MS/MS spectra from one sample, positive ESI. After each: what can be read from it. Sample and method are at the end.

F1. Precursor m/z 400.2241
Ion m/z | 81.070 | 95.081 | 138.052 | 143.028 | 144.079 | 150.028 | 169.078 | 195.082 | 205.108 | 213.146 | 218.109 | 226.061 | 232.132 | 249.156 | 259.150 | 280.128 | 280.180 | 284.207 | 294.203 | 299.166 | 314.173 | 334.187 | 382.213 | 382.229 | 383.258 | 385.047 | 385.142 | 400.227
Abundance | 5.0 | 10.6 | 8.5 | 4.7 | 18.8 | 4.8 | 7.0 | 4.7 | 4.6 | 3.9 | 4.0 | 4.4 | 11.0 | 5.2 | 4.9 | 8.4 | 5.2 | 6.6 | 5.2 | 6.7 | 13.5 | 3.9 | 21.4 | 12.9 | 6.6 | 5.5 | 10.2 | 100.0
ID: Tentative formulas, best first: C19H34N3O4S+, score 0.23. Neutral losses: H2O to 382.213. Fragments with one fitting formula: 81.070 C6H9+. Retention time: 1.6 min.

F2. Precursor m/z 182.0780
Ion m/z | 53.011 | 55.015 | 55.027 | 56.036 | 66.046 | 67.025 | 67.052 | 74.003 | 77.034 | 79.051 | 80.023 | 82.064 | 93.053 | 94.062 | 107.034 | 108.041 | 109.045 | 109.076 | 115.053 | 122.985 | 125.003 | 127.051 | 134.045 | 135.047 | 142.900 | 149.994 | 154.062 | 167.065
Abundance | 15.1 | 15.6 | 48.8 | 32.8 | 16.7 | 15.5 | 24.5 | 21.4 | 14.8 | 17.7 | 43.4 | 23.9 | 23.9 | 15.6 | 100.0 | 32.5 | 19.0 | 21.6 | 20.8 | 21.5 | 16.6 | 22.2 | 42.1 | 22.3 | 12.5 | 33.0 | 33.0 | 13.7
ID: Fragments with one fitting formula: 93.053 C3H9O3+. Retention time: 1.7 min.

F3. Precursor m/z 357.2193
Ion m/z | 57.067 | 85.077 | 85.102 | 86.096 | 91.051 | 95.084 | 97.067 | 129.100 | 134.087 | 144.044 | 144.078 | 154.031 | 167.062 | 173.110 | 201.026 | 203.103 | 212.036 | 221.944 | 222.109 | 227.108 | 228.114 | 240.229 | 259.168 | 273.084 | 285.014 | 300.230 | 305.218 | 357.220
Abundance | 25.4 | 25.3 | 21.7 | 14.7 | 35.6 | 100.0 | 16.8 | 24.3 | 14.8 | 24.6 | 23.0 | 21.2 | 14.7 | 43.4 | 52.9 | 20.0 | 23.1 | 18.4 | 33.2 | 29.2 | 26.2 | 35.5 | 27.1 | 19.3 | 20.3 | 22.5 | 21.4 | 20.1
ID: Fragments with one fitting formula: 86.096 C5H12N+, 85.102 C6H13+. Retention time: 1.8 min.

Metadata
Source: Antarctic bacteria
Mass spectrometer: Agilent QTOF
Preparation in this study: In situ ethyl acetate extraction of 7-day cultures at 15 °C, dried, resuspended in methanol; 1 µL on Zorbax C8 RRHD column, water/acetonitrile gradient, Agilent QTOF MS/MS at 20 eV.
Treatment: sodium nitroprusside (SNP)
Medium: YES
Project: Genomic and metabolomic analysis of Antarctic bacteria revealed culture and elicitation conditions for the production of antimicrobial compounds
Tags: Metabolome, Antarctic, Bacteria
Accession: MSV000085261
